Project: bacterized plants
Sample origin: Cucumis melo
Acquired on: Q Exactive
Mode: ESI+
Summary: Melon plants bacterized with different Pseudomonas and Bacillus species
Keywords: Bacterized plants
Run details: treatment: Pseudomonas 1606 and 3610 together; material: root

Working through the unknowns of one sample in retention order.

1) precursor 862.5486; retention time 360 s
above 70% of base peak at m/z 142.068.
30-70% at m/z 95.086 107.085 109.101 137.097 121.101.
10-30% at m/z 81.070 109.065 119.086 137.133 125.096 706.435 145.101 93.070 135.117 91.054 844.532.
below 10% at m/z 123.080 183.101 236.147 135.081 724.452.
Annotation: By mass alone: 145.101 C11H13+, 137.133 C10H17+, 137.097 C9H13O+, 135.117 C10H15+, 135.081 C9H11O+, 123.080 C8H11O+, 121.101 C9H13+, 119.086 C9H11+, 109.101 C8H13+, 109.065 C7H9O+, 107.085 C8H11+, 95.086 C7H11+, 93.070 C7H9+, 91.054 C7H7+, 81.070 C6H9+.

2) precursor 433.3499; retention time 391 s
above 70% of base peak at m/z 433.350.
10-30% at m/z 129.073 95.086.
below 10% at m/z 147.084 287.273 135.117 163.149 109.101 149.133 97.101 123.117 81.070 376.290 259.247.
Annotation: Ion formula probably C28H47O3+. What was isolated is the M+2 isotope of that ion. Estimated probability 0.64.

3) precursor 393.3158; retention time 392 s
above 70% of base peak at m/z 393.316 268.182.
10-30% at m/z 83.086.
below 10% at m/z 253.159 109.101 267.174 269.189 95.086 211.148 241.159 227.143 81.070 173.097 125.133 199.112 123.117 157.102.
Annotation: Tentatively Ergosta-4,6,8(14),22-tetraen-3-one, CC(C)C(C)C=CC(C)C1CCC2=C3C=CC4=CC(=O)CCC4(C)C3CCC21C (C28H40O, [M+H]+). Estimated probability 0.65.
Peak assignments: 393.316 C28H41O+ precursor | 269.189 C19H25O+ | 268.182 C19H24O+• | 267.174 C19H23O+ | 253.159 C18H21O+ | 241.159 C17H21O+ | 211.148 C16H19+ | 109.101 C8H13+ | 95.086 C7H11+ | 83.086 C6H11+
Structure candidates for C28H40O [M+H]+, most likely first: 0.65 Ergosta-4,6,8(14),22-tetraen-3-one, CC(C)C(C)C=CC(C)C1CCC2=C3C=CC4=CC(=O)CCC4(C)C3CCC21C | 0.35 not listed

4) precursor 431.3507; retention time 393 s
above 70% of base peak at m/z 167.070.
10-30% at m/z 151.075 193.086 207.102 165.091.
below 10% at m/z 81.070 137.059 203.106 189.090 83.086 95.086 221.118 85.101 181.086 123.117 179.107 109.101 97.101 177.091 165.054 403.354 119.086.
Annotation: Ion C28H47O3+, likely [M+H]+ of C28H46O3; structure open. Estimated probability 0.74.
Peak assignments: 221.118 C13H17O3+ | 207.102 C12H15O3+ | 203.106 C13H15O2+ | 193.086 C11H13O3+ | 189.090 C12H13O2+ | 181.086 C10H13O3+ | 167.070 C9H11O3+ | 165.091 C10H13O2+ | 151.075 C9H11O2+ | 137.059 C8H9O2+ | 95.086 C7H11+ | 85.101 C6H13+ | 83.086 C6H11+ | 81.070 C6H9+
Structure candidates for C28H46O3 [M+H]+, most likely first: 0.25 CC(=CCC1=C(O)C(C)=C(C)C(=O)C1=O)CCCC(C)CCCC(C)CCCC(C)C | 0.19 CC1=C(C)C2=C(CCC(C)(CCCC(C)CCCC(C)CCCC(C)C)O2)C(=O)C1=O | 0.03 2-hexadecyl-2,7,8-trimethyl-3,4-dihydrochromene-5,6-dione, CCCCCCCCCCCCCCCCC1(C)CCC2=C(O1)C(C)=C(C)C(=O)C2=O | 0.53 not listed

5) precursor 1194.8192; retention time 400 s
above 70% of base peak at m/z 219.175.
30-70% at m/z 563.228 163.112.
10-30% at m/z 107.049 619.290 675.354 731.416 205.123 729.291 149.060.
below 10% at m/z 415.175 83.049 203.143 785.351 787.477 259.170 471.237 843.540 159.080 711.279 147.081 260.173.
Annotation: Likely Antioxidant 1010, CC(C)(C)c1cc(CCC(=O)OCC(COC(=O)CCc2cc(C(C)(C)C)c(O)c(C(C)(C)C)c2)(COC(=O)CCc2cc(C(C)(C)C)c(O)c(C(C)(C)C)c2)COC(=O)CCc2cc(C(C)(C)C)c(O)c(C(C)(C)C)c2)cc(C(C)(C)C)c1O (C73H108O12, [M+NH4]+). Estimated probability 0.85.
Peak assignments: 785.351 C45H53O12+ | 731.416 C44H59O9+ | 729.291 C41H45O12+ | 675.354 C40H51O9+ | 415.175 C23H27O7+ | 219.175 C15H23O+ | 205.123 C13H17O2+ | 203.143 C14H19O+ | 163.112 C11H15O+ | 149.060 C9H9O2+ | 107.049 C7H7O+ hydroxybenzyl | 83.049 C5H7O+
Structure candidates for C73H108O12 [M+NH4]+, most likely first: 0.85 Antioxidant 1010, CC(C)(C)c1cc(CCC(=O)OCC(COC(=O)CCc2cc(C(C)(C)C)c(O)c(C(C)(C)C)c2)(COC(=O)CCc2cc(C(C)(C)C)c(O)c(C(C)(C)C)c2)COC(=O)CCc2cc(C(C)(C)C)c(O)c(C(C)(C)C)c2)cc(C(C)(C)C)c1O | 0.15 not listed

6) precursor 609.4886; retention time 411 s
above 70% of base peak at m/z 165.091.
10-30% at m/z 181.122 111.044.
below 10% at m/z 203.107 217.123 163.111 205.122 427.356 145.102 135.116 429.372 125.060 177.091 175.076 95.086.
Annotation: Ion formula probably C40H65O4+. Estimated probability 0.81.
Peak assignments: 217.123 C14H17O2+ | 203.107 C13H15O2+ | 181.122 C11H17O2+ | 165.091 C10H13O2+ | 163.111 C11H15O+ | 111.044 C6H7O2+

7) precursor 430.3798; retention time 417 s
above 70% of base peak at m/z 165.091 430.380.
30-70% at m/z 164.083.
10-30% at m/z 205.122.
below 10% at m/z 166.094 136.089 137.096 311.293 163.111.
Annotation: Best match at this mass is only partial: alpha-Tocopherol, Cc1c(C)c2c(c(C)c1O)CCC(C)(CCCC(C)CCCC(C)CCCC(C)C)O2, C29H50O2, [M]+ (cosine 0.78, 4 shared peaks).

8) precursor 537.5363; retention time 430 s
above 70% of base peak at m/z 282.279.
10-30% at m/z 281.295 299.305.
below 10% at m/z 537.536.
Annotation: Likely N-[2-(hexadecanoylamino)ethyl]hexadecanamide, CCCCCCCCCCCCCCCC(=O)NCCNC(=O)CCCCCCCCCCCCCCC or a close isomer (C34H68N2O2, [M+H]+). Likely class: Fatty Acyls. Estimated probability 0.73.
Peak assignments: 537.536 C34H69N2O2+ precursor | 299.305 C18H39N2O+ | 282.279 C18H36NO+ | 281.295 C18H37N2+
Structure candidates for C34H68N2O2 [M+H]+, most likely first: 0.73 N-[2-(hexadecanoylamino)ethyl]hexadecanamide, CCCCCCCCCCCCCCCC(=O)NCCNC(=O)CCCCCCCCCCCCCCC | 0.04 2-hexyl-N-[2-(2-hexyldecanoylamino)ethyl]decanamide, CCCCCCCCC(CCCCCC)C(=O)NCCNC(=O)C(CCCCCC)CCCCCCCC | 0.23 not listed

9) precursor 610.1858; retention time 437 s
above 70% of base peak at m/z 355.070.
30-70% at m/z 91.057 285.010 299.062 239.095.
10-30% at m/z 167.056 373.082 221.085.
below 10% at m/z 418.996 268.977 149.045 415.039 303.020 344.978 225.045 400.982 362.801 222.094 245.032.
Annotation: Likely siloxane background ion. Estimated probability 0.95.

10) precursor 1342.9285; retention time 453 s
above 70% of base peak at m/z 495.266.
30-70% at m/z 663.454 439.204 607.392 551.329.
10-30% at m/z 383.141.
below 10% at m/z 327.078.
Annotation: Tentatively Tris(2,4-di-tert-butylphenyl)phosphate, CC(C)(C)c1ccc(OP(=O)(Oc2ccc(C(C)(C)C)cc2C(C)(C)C)Oc2ccc(C(C)(C)C)cc2C(C)(C)C)c(C(C)(C)C)c1 (C42H63O4P, [2M+NH4]+). This ion alone may not settle the call. Estimated probability 0.63.
Peak assignments: 439.204 C26H32O4P+ | 383.141 C22H24O4P+ | 327.078 C18H16O4P+

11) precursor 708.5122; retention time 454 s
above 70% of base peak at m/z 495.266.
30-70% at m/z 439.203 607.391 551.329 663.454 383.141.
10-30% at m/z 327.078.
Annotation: Losses from the precursor: C2H7N to 663.454. Candidate ion formulas, none certain: C44H71NO4P+, score 0.11.

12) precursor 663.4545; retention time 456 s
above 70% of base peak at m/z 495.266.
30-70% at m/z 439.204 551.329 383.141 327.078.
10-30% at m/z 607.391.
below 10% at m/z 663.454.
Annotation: Losses from the precursor: C4H8 to 607.391. Candidate ion formulas, none certain: C42H64O4P+, score 0.60. The first would be C42H63O4P as [M+H]+. Under C42H64O4P+: assigned ions: 607.391 C38H56O4P+, 551.329 C34H48O4P+, 495.266 C30H40O4P+, 439.204 C26H32O4P+, 383.141 C22H24O4P+, 327.078 C18H16O4P+.

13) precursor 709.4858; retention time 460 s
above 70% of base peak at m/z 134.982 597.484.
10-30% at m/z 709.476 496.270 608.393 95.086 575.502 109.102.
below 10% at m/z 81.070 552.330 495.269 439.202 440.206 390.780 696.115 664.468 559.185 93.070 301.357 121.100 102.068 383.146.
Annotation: By mass alone: 109.102 C8H13+, 95.086 C7H11+, 81.070 C6H9+.

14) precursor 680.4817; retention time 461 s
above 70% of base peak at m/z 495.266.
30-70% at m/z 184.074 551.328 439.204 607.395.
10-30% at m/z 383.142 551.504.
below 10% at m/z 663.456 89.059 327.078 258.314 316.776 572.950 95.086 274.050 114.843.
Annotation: Ion formula probably C42H67NO4P+. A better scan would help confirm this. Estimated probability 0.85.
Peak assignments: 663.456 C42H64O4P+ loss of NH3 | 551.328 C34H48O4P+ | 495.266 C30H40O4P+ | 439.204 C26H32O4P+ | 383.142 C22H24O4P+ | 327.078 C18H16O4P+ | 184.074 C5H15NO4P+ | 95.086 C7H11+

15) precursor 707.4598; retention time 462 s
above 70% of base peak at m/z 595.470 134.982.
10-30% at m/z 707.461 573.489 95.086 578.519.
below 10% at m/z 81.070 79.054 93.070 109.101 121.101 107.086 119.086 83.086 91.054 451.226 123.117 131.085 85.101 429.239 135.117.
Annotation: Ion C38H69NaO8P+, likely [M+Na]+ of C38H69O8P; structure open. Estimated probability 0.94.
Peak assignments: 707.461 C38H69NaO8P+ precursor | 573.489 C37H65O4+ | 134.982 CH5NaO4P+ | 121.101 C9H13+ | 109.101 C8H13+ | 107.086 C8H11+ | 95.086 C7H11+ | 93.070 C7H9+ | 81.070 C6H9+ | 79.054 C6H7+
Structure candidates for C38H69O8P [M+Na]+, most likely first: 0.30 CCC=CCC=CCC=CCCCCCCCC(=O)OC(COC(=O)CCCCCCCCCCCCCCC)COP(=O)(O)OC | 0.04 CCC=CCC=CCC=CCCCCCCCC(=O)OCC(COP(=O)(O)OC)OC(=O)CCCCCCCCCCCCCCC (in silico) | 0.03 CCCCC=CCC=CCCCCCCCC(=O)OC(COC(=O)CCCCCCCC=CCCCCCCC)COP(=O)(O)OC | 0.63 not listed

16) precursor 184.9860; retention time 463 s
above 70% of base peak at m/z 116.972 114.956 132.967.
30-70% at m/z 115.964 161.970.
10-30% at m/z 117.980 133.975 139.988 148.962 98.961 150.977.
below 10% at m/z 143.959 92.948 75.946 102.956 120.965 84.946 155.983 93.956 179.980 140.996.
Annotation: Likely inorganic or metal-containing ion. Estimated probability 0.80.

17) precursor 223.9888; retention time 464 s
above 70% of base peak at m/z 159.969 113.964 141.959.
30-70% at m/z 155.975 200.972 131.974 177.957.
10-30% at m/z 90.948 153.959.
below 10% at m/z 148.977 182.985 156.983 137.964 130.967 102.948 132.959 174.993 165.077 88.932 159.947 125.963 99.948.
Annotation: Likely inorganic or metal-containing ion. Estimated probability 0.80.

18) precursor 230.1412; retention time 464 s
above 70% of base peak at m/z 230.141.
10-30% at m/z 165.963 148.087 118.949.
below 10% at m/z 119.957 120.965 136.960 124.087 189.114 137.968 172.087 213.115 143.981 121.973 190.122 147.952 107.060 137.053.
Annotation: Ion formula probably C12H16N5+. A better scan would help confirm this.

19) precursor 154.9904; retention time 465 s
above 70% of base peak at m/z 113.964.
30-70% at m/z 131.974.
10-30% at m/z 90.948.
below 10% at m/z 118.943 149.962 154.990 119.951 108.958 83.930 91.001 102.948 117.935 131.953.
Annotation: Likely inorganic or metal-containing ion. Estimated probability 0.80.

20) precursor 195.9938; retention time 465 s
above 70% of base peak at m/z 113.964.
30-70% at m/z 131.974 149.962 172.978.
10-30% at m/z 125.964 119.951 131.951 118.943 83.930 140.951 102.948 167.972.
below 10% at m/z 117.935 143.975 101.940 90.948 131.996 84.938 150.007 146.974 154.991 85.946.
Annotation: Likely inorganic or metal-containing ion. Estimated probability 0.80.

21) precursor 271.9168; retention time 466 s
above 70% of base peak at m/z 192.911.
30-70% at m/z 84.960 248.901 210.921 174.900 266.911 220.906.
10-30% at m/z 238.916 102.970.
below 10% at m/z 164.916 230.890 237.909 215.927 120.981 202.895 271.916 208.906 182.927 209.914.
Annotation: Likely inorganic or metal-containing ion. Estimated probability 0.80.

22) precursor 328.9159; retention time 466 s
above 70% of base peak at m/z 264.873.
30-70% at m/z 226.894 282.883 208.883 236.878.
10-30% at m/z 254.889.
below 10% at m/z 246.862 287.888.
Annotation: Likely inorganic or metal-containing ion. Estimated probability 0.80.
